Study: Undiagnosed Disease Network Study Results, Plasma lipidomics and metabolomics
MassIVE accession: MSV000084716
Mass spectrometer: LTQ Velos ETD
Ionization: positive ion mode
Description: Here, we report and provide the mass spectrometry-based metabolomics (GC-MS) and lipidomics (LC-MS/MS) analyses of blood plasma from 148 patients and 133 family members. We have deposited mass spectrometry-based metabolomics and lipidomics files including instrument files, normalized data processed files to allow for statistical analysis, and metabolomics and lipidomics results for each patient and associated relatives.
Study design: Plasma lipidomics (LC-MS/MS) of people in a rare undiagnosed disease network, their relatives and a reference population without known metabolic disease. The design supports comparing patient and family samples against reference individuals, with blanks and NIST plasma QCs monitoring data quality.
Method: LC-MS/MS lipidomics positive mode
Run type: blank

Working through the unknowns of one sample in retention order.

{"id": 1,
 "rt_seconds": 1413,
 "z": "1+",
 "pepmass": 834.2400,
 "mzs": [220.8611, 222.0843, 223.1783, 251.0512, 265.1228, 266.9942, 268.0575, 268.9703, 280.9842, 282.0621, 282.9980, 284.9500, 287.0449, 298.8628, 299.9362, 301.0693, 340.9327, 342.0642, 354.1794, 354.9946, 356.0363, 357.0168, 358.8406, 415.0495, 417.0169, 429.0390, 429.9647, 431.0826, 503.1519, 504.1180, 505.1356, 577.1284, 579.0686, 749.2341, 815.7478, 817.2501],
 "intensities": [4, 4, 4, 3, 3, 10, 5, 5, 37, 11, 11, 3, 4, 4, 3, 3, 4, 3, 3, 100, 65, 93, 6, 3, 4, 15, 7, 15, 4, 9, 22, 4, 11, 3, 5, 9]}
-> Reads as siloxane background ion. A better scan would help confirm this. Estimated probability 0.93.

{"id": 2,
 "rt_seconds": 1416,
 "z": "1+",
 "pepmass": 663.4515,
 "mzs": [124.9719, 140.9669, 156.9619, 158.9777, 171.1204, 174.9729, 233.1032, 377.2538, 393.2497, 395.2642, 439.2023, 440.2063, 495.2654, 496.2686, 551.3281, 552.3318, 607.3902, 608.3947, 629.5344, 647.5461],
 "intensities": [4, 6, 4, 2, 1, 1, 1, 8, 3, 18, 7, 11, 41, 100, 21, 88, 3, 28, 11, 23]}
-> Likely Tris(2,4-di-tert-butylphenyl)phosphate, CC(C)(C)c1ccc(OP(=O)(Oc2ccc(C(C)(C)C)cc2C(C)(C)C)Oc2ccc(C(C)(C)C)cc2C(C)(C)C)c(C(C)(C)C)c1 (C42H63O4P, [M+H]+).

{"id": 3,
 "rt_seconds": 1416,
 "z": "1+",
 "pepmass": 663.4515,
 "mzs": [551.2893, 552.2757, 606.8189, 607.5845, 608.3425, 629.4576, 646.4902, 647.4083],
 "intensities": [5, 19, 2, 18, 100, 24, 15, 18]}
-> Ion formula C42H64O4P+; adduct and structure open. A better scan would help confirm this. Much of the strong signal is not assigned to this ion.

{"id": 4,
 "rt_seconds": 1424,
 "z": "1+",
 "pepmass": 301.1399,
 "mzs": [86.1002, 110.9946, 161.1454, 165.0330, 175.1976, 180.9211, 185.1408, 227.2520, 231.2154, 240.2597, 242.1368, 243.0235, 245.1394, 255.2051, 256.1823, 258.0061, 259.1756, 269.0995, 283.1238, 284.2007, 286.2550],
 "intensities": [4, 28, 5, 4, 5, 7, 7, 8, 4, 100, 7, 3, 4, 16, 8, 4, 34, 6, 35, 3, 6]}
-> Ion formula C16H22NaO4+; adduct and structure open. Another ion of the same compound would help confirm this.

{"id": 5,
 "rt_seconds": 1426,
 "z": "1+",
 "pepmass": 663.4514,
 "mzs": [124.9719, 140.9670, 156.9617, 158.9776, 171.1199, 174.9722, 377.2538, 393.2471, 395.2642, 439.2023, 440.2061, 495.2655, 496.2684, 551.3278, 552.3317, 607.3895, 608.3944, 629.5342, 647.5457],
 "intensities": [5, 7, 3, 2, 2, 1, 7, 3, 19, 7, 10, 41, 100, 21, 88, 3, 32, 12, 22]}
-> Likely Tris(2,4-di-tert-butylphenyl)phosphate, CC(C)(C)c1ccc(OP(=O)(Oc2ccc(C(C)(C)C)cc2C(C)(C)C)Oc2ccc(C(C)(C)C)cc2C(C)(C)C)c(C(C)(C)C)c1 (C42H63O4P, [M+H]+).

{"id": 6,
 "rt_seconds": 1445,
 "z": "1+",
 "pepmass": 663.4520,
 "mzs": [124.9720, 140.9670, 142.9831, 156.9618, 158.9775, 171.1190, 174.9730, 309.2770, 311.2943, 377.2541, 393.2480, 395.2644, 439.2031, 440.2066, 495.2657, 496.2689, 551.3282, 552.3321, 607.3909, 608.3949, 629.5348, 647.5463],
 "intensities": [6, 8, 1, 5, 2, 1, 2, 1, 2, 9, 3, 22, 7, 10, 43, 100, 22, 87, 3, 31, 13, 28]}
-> Likely Tris(2,4-di-tert-butylphenyl)phosphate, CC(C)(C)c1ccc(OP(=O)(Oc2ccc(C(C)(C)C)cc2C(C)(C)C)Oc2ccc(C(C)(C)C)cc2C(C)(C)C)c(C(C)(C)C)c1 (C42H63O4P, [M+H]+). Estimated probability 0.79.
Fragment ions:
- m/z 439.2031 C26H32O4P+
- m/z 495.2657 C30H40O4P+
- m/z 551.3282 C34H48O4P+
- m/z 552.3321 C34H49O4P+•
- m/z 608.3949 C38H57O4P+•
Possible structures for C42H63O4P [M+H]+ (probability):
- Tris(2,4-di-tert-butylphenyl)phosphate, CC(C)(C)c1ccc(OP(=O)(Oc2ccc(C(C)(C)C)cc2C(C)(C)C)Oc2ccc(C(C)(C)C)cc2C(C)(C)C)c(C(C)(C)C)c1: 79%
- something else: 21%

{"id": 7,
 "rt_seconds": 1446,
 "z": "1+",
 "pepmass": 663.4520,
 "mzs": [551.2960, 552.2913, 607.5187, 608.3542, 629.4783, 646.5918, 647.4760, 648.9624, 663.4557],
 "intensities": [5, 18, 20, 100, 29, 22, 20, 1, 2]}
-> Ion formula C42H64O4P+; adduct and structure open. A better scan would help confirm this. Much of the strong signal is not assigned to this ion.

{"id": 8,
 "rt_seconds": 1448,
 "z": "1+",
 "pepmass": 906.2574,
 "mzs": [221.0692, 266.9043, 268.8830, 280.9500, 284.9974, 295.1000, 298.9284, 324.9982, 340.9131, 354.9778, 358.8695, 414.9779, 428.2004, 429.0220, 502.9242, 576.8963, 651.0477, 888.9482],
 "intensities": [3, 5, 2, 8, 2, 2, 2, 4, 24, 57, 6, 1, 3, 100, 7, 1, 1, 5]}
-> Reads as siloxane background ion. A better scan would help confirm this. Estimated probability 0.93.

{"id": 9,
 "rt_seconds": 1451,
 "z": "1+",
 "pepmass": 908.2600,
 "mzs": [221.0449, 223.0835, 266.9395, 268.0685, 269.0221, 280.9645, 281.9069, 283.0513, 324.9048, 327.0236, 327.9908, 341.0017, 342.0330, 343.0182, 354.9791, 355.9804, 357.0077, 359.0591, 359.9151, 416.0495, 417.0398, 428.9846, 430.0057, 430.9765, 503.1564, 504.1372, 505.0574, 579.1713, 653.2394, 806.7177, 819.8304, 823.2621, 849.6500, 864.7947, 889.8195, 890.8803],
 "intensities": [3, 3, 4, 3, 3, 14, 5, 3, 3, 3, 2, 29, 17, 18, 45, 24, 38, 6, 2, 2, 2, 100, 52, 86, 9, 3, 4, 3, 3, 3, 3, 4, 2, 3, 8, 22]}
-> Reads as siloxane background ion. A better scan would help confirm this. Estimated probability 0.93.

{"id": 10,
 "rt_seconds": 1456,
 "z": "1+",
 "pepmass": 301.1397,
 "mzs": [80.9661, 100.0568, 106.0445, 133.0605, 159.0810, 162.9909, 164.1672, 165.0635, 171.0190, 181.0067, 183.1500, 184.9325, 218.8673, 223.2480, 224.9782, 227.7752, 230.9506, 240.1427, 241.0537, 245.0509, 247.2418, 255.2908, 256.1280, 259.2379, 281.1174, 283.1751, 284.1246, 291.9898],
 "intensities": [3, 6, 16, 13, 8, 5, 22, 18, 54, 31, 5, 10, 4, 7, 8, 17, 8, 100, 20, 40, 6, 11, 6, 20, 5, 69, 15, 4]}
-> Ion formula C16H22NaO4+; adduct and structure open. Another ion of the same compound would help confirm this.

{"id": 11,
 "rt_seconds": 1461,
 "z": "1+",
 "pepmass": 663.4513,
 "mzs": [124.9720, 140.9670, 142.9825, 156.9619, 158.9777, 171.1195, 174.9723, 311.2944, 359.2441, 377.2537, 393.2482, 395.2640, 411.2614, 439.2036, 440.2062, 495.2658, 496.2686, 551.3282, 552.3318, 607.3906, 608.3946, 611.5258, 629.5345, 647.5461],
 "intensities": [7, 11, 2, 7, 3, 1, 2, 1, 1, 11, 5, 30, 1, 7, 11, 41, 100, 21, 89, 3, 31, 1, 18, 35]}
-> Tentative composition C42H64O4P+. Much of the strong signal is not assigned to this ion.

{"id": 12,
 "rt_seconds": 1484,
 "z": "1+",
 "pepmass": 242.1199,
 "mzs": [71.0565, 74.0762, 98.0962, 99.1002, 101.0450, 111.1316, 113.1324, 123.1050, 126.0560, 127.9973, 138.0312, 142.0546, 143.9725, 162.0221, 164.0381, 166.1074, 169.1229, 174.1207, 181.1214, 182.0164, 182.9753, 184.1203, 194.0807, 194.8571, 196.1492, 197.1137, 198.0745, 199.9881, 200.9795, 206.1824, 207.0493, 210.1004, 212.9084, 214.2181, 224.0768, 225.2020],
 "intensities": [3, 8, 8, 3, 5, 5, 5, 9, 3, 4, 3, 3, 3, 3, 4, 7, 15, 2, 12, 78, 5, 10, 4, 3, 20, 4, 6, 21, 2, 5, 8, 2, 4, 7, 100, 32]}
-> Small ions: 169.1229 C10H17O2+, 98.0962 C6H12N+.

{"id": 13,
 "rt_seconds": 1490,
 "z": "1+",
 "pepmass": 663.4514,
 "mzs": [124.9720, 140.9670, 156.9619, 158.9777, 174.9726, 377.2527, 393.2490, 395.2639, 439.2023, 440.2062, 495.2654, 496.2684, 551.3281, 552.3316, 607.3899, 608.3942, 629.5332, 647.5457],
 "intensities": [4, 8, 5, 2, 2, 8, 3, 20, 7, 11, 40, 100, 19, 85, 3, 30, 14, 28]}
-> Likely Tris(2,4-di-tert-butylphenyl)phosphate, CC(C)(C)c1ccc(OP(=O)(Oc2ccc(C(C)(C)C)cc2C(C)(C)C)Oc2ccc(C(C)(C)C)cc2C(C)(C)C)c(C(C)(C)C)c1 (C42H63O4P, [M+H]+).

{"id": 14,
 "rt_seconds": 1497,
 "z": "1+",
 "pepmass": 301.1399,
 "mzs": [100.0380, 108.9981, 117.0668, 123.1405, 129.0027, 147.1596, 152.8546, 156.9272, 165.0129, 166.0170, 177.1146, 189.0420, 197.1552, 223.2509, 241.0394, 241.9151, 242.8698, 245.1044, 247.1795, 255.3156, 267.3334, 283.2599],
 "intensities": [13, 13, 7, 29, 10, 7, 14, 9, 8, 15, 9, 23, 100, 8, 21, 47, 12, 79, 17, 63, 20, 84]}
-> Tentative composition C16H22NaO4+. A better scan would help confirm this.

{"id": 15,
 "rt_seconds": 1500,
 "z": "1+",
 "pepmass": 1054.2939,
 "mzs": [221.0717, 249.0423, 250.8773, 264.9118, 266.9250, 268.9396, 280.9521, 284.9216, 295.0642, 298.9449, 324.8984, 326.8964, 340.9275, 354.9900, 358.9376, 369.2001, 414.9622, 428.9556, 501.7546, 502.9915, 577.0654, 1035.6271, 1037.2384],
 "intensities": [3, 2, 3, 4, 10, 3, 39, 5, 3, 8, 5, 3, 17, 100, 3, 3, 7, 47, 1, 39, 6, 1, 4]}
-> Reads as siloxane background ion. A better scan would help confirm this. Estimated probability 0.93.

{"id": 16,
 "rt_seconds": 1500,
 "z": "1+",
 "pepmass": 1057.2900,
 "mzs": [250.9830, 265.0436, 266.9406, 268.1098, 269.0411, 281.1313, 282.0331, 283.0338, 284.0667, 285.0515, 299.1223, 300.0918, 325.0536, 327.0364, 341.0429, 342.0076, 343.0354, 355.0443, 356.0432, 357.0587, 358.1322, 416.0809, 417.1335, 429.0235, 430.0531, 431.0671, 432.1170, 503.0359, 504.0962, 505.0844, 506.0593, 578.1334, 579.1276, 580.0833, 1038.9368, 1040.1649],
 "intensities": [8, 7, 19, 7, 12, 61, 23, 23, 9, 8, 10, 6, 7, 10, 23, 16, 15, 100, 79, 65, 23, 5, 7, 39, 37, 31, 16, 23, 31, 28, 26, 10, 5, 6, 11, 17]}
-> Reads as siloxane background ion. A better scan would help confirm this. Estimated probability 0.93.
